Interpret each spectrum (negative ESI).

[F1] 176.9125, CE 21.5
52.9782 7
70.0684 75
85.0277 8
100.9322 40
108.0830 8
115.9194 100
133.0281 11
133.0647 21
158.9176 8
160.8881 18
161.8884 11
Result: Reads as inorganic or metal-containing ion. tR 1107 s.

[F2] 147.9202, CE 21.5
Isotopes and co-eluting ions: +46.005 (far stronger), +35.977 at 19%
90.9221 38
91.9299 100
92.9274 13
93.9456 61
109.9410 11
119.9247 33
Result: Reads as inorganic or metal-containing ion. tR 1107 s.

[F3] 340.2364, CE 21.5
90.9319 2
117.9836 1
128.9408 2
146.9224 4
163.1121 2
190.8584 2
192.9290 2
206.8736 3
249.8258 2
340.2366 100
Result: The ion is C23H31O2-. The selected precursor is its M+1 isotope peak. tR 1107 s.

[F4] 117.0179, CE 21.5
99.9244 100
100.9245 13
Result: Reads as inorganic or metal-containing ion. This scan alone may not settle the call. The spectrum may be mixed. tR 1107 s.

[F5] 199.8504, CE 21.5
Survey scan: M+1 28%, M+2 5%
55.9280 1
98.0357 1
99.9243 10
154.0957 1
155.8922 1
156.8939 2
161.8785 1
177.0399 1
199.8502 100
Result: Reads as inorganic or metal-containing ion. tR 1108 s.

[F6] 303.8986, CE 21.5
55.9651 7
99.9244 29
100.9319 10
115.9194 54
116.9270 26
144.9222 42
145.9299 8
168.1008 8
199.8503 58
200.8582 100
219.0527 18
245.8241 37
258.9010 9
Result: Reads as inorganic or metal-containing ion. tR 1108 s.

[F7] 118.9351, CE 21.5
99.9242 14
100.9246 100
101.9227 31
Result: Reads as inorganic or metal-containing ion. This scan alone may not settle the call. The spectrum may be mixed. tR 1108 s.

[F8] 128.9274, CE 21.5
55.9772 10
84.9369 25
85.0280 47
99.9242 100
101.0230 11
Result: Reads as inorganic or metal-containing ion. This scan alone may not settle the call. The spectrum may be mixed. tR 1109 s.

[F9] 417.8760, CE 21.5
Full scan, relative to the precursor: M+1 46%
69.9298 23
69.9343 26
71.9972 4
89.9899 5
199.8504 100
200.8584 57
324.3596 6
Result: Reads as inorganic or metal-containing ion. tR 1109 s.

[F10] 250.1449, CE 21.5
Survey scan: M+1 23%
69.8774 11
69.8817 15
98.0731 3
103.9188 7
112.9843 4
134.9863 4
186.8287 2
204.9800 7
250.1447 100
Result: Reads as inorganic or metal-containing ion. This scan alone may not settle the call. tR 1109 s.

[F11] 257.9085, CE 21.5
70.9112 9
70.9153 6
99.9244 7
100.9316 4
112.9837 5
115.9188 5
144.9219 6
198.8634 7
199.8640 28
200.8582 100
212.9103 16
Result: Reads as inorganic or metal-containing ion. tR 1109 s.

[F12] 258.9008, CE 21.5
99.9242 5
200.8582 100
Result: Reads as inorganic or metal-containing ion. This scan alone may not settle the call. tR 1109 s.

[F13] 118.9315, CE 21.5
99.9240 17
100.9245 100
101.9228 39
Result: Reads as inorganic or metal-containing ion. The spectrum may be mixed. tR 1110 s.

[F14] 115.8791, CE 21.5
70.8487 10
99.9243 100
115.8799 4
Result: Reads as inorganic or metal-containing ion. This scan alone may not settle the call. The spectrum may be mixed. tR 1110 s.

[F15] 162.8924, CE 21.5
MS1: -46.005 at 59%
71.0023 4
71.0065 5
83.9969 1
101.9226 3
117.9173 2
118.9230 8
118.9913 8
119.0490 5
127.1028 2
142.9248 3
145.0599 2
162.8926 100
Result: Reads as inorganic or metal-containing ion. This scan alone may not settle the call. tR 1110 s.

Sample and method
Organism or sample type: Solanum lycopersicum
MS platform: Thermo Q Exactive Plus Orbitrap
Extract: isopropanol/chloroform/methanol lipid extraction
Strain: Moneymaker
Material: roots
Treatment: control (no waterlogging)
Method: C30 reversed phase, negative mode
Sample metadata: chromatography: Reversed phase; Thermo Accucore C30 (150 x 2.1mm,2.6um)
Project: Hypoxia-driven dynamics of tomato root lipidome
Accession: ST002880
